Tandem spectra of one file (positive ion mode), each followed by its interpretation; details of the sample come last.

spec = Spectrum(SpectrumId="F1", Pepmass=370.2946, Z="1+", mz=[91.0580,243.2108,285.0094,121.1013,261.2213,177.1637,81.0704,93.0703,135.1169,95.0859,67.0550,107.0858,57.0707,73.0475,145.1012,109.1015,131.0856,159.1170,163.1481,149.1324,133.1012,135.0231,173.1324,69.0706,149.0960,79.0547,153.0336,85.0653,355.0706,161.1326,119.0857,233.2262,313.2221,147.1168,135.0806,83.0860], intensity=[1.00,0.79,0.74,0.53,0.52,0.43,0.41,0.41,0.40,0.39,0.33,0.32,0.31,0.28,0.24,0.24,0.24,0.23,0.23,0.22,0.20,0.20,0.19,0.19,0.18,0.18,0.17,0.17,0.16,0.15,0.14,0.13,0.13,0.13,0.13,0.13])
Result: Composition C21H40NO4+; not identified further. Elutes at 1376 s.
Fragment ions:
  m/z 57.0707 C4H9+
  m/z 67.0550 C5H7+
  m/z 69.0706 C5H9+
  m/z 79.0547 C6H7+
  m/z 81.0704 C6H9+
  m/z 83.0860 C6H11+
  m/z 85.0653 C5H9O+
  m/z 93.0703 C7H9+
  m/z 95.0859 C7H11+
  m/z 107.0858 C8H11+
  m/z 109.1015 C8H13+
  m/z 119.0857 C9H11+
  m/z 121.1013 C9H13+
  m/z 131.0856 C10H11+
  m/z 133.1012 C10H13+
  m/z 135.0806 C9H11O+
  m/z 135.1169 C10H15+
  m/z 145.1012 C11H13+
  m/z 147.1168 C11H15+
  m/z 149.0960 C10H13O+
  m/z 149.1324 C11H17+
  m/z 159.1170 C12H15+
  m/z 161.1326 C12H17+
  m/z 163.1481 C12H19+
  m/z 173.1324 C13H17+
  m/z 177.1637 C13H21+
  m/z 233.2262 C17H29+
  m/z 243.2108 C18H27+
  m/z 261.2213 C18H29O+

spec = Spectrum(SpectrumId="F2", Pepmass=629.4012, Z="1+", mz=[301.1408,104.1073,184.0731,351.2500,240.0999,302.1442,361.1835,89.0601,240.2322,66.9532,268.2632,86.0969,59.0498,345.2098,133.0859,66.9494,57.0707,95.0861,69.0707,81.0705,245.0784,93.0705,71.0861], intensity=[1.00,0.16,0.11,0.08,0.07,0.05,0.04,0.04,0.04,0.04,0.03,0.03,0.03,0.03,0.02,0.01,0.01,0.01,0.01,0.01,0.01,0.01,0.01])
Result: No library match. Formula candidates: C32H57N2O10+ (91% of fragment height). Low-mass fragments fit 104.1073 C5H14NO+. Elutes at 1384 s.

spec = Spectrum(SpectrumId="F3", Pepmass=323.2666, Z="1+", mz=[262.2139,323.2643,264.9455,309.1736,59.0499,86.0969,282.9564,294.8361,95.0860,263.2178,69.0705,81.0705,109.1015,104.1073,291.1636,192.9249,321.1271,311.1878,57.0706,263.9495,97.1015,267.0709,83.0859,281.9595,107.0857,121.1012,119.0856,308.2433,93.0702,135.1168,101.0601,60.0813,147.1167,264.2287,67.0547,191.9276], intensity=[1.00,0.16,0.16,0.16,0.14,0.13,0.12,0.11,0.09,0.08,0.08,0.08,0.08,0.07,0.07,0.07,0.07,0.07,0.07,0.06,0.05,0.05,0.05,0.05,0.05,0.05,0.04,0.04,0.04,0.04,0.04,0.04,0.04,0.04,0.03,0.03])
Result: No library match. Formula: undetermined. Low-mass fragments fit 109.1015 C8H13+, 107.0857 C8H11+, 104.1073 C5H14NO+, 97.1015 C7H13+, 95.0860 C7H11+, 86.0969 C5H12N+, 83.0859 C6H11+, 81.0705 C6H9+, 69.0705 C5H9+, 59.0499 C3H7O+, 57.0706 C4H9+. Elutes at 1378 s.

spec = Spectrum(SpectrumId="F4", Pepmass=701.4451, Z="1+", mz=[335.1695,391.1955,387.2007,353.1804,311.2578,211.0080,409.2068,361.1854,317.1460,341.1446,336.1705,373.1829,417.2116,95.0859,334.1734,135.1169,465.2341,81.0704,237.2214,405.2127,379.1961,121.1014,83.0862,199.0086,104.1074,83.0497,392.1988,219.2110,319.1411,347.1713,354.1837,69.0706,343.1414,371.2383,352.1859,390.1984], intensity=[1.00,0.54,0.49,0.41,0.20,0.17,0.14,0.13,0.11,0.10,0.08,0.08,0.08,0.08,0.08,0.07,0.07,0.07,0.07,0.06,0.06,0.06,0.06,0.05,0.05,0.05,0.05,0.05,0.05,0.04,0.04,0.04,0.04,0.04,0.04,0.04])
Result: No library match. Formula: undetermined. Low-mass fragments fit 135.1169 C10H15+, 121.1014 C9H13+, 104.1074 C5H14NO+, 95.0859 C7H11+, 83.0862 C6H11+, 83.0497 C5H7O+, 81.0704 C6H9+. Elutes at 1379 s.

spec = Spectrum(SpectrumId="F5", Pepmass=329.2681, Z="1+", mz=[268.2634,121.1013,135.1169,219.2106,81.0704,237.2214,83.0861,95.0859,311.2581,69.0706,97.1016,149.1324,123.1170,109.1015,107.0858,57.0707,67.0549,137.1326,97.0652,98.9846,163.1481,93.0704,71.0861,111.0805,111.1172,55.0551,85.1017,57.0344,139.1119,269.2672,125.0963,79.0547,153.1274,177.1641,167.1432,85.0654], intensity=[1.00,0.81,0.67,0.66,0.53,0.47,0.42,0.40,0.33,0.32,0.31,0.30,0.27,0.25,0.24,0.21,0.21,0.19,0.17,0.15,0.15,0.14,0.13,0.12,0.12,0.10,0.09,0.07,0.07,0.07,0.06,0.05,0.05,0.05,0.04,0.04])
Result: Composition C19H37O4+; not identified further. Elutes at 1379 s.
Fragment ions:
  m/z 55.0551 C4H7+
  m/z 57.0344 C3H5O+
  m/z 57.0707 C4H9+
  m/z 67.0549 C5H7+
  m/z 69.0706 C5H9+
  m/z 71.0861 C5H11+
  m/z 79.0547 C6H7+
  m/z 81.0704 C6H9+
  m/z 83.0861 C6H11+
  m/z 85.0654 C5H9O+
  m/z 85.1017 C6H13+
  m/z 93.0704 C7H9+
  m/z 95.0859 C7H11+
  m/z 97.0652 C6H9O+
  m/z 97.1016 C7H13+
  m/z 107.0858 C8H11+
  m/z 109.1015 C8H13+
  m/z 111.0805 C7H11O+
  m/z 111.1172 C8H15+
  m/z 121.1013 C9H13+
  m/z 123.1170 C9H15+
  m/z 125.0963 C8H13O+
  m/z 135.1169 C10H15+
  m/z 137.1326 C10H17+
  m/z 139.1119 C9H15O+
  m/z 149.1324 C11H17+
  m/z 153.1274 C10H17O+
  m/z 163.1481 C12H19+
  m/z 167.1432 C11H19O+
  m/z 177.1641 C13H21+
  m/z 219.2106 C16H27+
  m/z 237.2214 C16H29O+
  m/z 311.2581 C19H35O3+

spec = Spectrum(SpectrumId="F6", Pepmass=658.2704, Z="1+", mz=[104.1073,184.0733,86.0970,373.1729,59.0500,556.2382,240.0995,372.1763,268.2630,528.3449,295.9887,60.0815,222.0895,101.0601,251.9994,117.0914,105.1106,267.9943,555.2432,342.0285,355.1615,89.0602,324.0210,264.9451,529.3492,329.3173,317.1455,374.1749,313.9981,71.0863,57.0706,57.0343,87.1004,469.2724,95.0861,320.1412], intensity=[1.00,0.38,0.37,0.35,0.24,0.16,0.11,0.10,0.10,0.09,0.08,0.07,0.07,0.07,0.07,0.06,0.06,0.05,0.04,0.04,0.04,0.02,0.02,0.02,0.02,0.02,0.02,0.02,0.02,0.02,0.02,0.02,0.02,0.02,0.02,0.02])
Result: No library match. Formula: undetermined. Low-mass fragments fit 117.0914 C6H13O2+, 104.1073 C5H14NO+, 101.0601 C5H9O2+, 86.0970 C5H12N+, 60.0815 C3H10N+, 59.0500 C3H7O+. Elutes at 1387 s.

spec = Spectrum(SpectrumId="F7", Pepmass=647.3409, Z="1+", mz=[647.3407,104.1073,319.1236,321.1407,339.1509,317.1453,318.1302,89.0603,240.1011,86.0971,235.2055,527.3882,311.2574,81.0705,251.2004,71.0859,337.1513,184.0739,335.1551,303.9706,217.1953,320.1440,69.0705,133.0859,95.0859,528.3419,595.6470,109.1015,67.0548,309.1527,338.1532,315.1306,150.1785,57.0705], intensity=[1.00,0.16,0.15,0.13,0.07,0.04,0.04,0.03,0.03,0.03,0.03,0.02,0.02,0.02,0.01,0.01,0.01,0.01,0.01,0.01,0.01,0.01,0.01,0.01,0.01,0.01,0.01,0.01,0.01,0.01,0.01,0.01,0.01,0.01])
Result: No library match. Formula: undetermined. Low-mass fragments fit 109.1015 C8H13+, 104.1073 C5H14NO+, 95.0859 C7H11+, 89.0603 C4H9O2+, 86.0971 C5H12N+, 81.0705 C6H9+, 71.0859 C5H11+, 69.0705 C5H9+, 67.0548 C5H7+. Elutes at 1387 s.

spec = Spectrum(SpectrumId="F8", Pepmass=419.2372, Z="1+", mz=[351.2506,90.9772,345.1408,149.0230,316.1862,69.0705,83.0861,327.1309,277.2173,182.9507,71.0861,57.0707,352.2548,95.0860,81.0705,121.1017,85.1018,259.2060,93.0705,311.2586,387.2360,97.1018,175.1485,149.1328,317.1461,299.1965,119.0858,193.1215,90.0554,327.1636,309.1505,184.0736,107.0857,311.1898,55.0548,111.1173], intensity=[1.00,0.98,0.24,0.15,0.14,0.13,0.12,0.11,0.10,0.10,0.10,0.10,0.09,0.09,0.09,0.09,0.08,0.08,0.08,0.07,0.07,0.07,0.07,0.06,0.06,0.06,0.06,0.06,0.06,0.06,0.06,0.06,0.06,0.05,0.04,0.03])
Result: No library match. Formula: undetermined. Low-mass fragments fit 149.1328 C11H17+, 121.1017 C9H13+, 119.0858 C9H11+, 107.0857 C8H11+, 97.1018 C7H13+, 95.0860 C7H11+, 93.0705 C7H9+, 90.0554 C3H8NO2+, 85.1018 C6H13+, 83.0861 C6H11+, 81.0705 C6H9+, 71.0861 C5H11+, 69.0705 C5H9+, 57.0707 C4H9+. Elutes at 1380 s.

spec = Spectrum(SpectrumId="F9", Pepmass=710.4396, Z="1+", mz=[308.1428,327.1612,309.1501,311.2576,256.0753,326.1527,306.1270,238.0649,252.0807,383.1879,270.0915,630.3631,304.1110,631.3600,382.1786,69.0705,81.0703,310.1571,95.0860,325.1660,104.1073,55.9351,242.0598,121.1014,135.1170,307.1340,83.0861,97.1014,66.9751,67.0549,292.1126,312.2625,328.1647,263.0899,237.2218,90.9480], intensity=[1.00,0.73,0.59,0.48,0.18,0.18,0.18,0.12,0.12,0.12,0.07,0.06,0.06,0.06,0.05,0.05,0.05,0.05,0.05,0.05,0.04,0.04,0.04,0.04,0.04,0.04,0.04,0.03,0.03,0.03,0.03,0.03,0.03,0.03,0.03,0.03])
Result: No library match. Formula candidates: C38H65NO9P+ (94% of fragment height). Low-mass fragments fit 69.0705 C5H9+. Elutes at 1375 s.

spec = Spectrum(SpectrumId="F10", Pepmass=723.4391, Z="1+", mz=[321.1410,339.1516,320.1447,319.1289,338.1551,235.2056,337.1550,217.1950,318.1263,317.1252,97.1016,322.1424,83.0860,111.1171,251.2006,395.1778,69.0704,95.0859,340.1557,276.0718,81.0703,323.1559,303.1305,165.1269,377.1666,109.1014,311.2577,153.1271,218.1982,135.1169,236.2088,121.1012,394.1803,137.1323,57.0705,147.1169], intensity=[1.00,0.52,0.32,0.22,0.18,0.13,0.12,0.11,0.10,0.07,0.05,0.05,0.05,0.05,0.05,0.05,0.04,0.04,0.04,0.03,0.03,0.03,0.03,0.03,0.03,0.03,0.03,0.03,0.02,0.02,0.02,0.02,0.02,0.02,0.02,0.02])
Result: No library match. Formula: undetermined. Low-mass fragments fit 97.1016 C7H13+, 83.0860 C6H11+. Elutes at 1380 s.

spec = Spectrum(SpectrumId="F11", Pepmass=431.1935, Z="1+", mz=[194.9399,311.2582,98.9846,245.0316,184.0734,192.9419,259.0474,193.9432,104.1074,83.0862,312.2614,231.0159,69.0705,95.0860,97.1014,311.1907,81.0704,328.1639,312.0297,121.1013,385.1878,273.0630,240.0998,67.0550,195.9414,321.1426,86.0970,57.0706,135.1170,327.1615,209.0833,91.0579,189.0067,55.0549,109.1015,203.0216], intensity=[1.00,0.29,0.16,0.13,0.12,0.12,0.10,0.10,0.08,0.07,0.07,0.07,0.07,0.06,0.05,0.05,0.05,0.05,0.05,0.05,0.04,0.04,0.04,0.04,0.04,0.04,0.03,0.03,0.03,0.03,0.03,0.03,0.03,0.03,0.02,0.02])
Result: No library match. Formula: undetermined. Low-mass fragments fit 104.1074 C5H14NO+, 97.1014 C7H13+, 95.0860 C7H11+, 83.0862 C6H11+, 81.0704 C6H9+, 69.0705 C5H9+. Elutes at 1384 s.

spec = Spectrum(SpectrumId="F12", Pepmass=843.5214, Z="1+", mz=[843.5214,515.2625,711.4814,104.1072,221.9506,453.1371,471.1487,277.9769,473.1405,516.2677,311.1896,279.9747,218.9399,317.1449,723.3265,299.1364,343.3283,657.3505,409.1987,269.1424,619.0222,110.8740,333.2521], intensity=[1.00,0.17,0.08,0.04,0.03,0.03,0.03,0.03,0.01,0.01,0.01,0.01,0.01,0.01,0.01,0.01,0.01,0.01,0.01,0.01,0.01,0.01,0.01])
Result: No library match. Formula: undetermined. Precursor loses C5H8O4 to 711.4814. Low-mass fragments fit 104.1072 C5H14NO+. Elutes at 1381 s.

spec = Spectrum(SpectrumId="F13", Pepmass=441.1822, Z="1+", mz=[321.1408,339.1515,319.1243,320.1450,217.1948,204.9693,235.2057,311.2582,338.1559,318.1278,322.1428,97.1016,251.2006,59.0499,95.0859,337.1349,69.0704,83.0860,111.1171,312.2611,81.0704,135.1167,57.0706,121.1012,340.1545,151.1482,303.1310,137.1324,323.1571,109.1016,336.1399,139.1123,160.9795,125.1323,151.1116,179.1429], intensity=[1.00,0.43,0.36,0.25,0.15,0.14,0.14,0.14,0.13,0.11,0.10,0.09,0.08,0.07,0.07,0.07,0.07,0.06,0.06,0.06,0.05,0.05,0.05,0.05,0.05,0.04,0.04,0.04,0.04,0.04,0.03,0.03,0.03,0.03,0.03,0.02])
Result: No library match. Formula candidates: C17H34N2O7PS+ (92% of fragment height). Low-mass fragments fit 135.1167 C10H15+, 121.1012 C9H13+, 111.1171 C8H15+, 97.1016 C7H13+, 95.0859 C7H11+, 83.0860 C6H11+, 81.0704 C6H9+, 69.0704 C5H9+, 59.0499 C3H7O+, 57.0706 C4H9+. Elutes at 1375 s.

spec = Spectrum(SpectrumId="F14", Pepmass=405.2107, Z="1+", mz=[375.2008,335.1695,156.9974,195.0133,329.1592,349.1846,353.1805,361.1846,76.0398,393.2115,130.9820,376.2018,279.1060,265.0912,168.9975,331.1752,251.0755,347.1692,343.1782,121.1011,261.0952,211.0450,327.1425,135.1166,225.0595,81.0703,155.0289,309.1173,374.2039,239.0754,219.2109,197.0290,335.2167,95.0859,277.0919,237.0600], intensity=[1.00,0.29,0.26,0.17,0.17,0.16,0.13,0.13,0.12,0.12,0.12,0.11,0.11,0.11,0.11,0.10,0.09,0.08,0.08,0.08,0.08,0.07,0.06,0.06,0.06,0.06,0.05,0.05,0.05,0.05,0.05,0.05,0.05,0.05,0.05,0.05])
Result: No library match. Formula: undetermined. Precursor loses CH2O to 375.2008. Low-mass fragments fit 135.1166 C10H15+, 121.1011 C9H13+, 81.0703 C6H9+, 76.0398 C2H6NO2+. Elutes at 1378 s.

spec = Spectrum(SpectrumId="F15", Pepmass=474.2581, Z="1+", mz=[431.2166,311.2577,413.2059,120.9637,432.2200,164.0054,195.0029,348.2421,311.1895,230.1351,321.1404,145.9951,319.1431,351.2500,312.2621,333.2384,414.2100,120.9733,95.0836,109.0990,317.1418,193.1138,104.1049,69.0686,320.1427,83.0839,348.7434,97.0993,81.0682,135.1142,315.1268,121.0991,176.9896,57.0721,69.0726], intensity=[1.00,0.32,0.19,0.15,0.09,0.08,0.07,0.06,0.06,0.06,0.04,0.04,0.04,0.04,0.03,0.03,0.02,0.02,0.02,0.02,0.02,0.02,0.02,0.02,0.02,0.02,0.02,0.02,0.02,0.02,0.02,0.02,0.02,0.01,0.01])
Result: Tentatively the lipid LPE 16:1 (C21H42NO7P, [M+Na]+). Elutes at 1377 s.
Fragment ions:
  m/z 195.0029 C3H9NaO6P+
  m/z 413.2059 C19H35NaO6P+
  m/z 431.2166 C19H37NaO7P+

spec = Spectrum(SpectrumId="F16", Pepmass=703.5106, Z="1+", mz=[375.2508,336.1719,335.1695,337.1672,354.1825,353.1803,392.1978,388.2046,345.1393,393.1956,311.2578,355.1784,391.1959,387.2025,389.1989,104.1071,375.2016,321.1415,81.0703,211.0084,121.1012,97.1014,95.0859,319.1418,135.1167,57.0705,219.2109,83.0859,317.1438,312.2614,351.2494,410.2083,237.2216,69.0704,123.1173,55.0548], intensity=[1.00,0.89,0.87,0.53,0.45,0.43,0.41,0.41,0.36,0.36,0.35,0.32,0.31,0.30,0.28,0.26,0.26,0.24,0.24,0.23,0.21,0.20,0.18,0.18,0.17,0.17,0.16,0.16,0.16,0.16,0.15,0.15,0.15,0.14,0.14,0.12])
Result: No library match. Formula candidates: C37H71N2O10+ (86% of fragment height). Low-mass fragments fit 135.1167 C10H15+, 123.1173 C9H15+, 121.1012 C9H13+, 104.1071 C5H14NO+, 97.1014 C7H13+, 95.0859 C7H11+, 83.0859 C6H11+, 81.0703 C6H9+, 69.0704 C5H9+, 57.0705 C4H9+, 55.0548 C4H7+. Elutes at 1378 s.

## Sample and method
Organism: Bathymodiolus azoricus
Acquired on: Q Exactive
Preparation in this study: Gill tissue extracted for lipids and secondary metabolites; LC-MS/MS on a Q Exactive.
Material: gill tissue
Dataset: Bathymodiolus comp
